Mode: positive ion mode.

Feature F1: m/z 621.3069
strong (>30%): 621.3052 [precursor]
medium (5-30%): 445.2011 447.2160 460.2234 [C27H30N3O4+] 461.2346 561.2844 [C35H37N4O3+ loss of C2H4O2] 562.2878 619.3632 619.4881
weak (<5%): 87.0439 [C4H7O2+] 165.0866 [C5H13N2O4+] 299.2673 418.1882 [C25H26N2O4+•] 419.2173 422.2027 [C33H26+•] 431.1855 432.1892 [C25H26N3O4+] 433.2415 [C31H31NO+•] 446.2415 [C27H32N3O3+] 459.2170 473.2318 488.2459 [C33H32N2O2+•] 492.2508 505.2314 533.2560 [C33H33N4O3+ loss of C4H8O2] 593.2813 618.4933 619.4221
-> Likely formula C37H40N4O5 ([M+H]+, ion C37H41N4O5+). Class: Tetrapyrroles and derivatives. (p = 0.78). Observed at 11.3 min.
Ranked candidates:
- C=Cc1c(C)c2cc3nc(c4c5[nH]c(cc6nc(cc1[nH]2)C(C)=C6CC)c(C)c5C(=C)C4(O)C(=O)OC)C(CCC(=O)OCC)C3 as [M+H]+: 31%
- C=Cc1c(C)c2cc3nc(c(CC(=O)OC)c4nc(cc5[nH]c(cc1[nH]2)c(C)c5CC)C(C)=C4C(=O)OC)C(CCC(=O)OC)C3C as [M+H-H2O]+: 4%
- none of these: 65%

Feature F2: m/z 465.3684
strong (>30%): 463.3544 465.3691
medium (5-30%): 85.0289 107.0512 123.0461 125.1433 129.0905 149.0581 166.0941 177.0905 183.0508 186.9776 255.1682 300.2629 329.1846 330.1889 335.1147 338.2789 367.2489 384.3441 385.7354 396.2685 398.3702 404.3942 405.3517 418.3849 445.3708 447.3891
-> Small ions: 85.0289 C4H5O2+. Ranked ion formulas (unconfirmed): C27H49N2O4+ (32% of fragment height). Observed at 11.3 min.

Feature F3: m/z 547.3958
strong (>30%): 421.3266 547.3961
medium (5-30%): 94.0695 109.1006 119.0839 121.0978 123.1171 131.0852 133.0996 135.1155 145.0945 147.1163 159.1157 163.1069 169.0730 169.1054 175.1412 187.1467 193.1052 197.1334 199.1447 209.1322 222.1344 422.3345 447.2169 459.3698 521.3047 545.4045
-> Ion formula probably C31H56NaO6+. Observed at 11.3 min.

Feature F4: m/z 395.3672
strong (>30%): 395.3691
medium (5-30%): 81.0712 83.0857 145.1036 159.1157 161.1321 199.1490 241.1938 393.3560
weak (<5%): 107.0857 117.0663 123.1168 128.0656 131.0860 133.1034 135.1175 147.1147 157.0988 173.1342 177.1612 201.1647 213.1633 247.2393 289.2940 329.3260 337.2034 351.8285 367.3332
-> Ion formula probably C29H47+. Observed at 11.3 min.

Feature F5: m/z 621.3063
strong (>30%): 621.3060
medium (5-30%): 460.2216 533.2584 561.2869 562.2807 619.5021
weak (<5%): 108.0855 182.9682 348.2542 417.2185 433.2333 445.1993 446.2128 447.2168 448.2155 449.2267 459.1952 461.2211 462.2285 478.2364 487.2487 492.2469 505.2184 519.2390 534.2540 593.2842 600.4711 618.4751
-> Ion formula probably C34H46NaO9+. This scan alone may not settle the call. Observed at 11.3 min.

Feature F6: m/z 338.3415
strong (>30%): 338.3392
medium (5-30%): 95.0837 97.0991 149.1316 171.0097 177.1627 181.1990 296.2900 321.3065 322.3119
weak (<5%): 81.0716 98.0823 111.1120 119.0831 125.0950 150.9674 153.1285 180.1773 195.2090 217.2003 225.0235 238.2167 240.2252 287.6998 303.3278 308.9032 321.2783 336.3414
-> Ion formula probably C22H44NO+. This scan alone may not settle the call. Observed at 11.3 min.

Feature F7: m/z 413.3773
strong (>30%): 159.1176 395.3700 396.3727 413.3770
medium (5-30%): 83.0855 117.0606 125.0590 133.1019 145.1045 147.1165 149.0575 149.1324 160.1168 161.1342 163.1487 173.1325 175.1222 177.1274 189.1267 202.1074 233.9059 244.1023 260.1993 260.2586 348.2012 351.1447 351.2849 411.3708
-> Composition C29H49O+; not identified further. Observed at 11.3 min.

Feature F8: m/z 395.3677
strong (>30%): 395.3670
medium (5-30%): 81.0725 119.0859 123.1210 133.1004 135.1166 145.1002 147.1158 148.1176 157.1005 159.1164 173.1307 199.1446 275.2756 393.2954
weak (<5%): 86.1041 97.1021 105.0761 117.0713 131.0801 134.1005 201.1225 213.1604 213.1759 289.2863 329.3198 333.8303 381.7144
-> Ion formula probably C29H47+. Observed at 11.3 min.

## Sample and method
Acquired on: maXis
Preparation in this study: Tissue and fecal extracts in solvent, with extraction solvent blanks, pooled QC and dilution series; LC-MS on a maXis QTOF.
Run type: pooled QC
Title: CalTech murine model autism study
Tags: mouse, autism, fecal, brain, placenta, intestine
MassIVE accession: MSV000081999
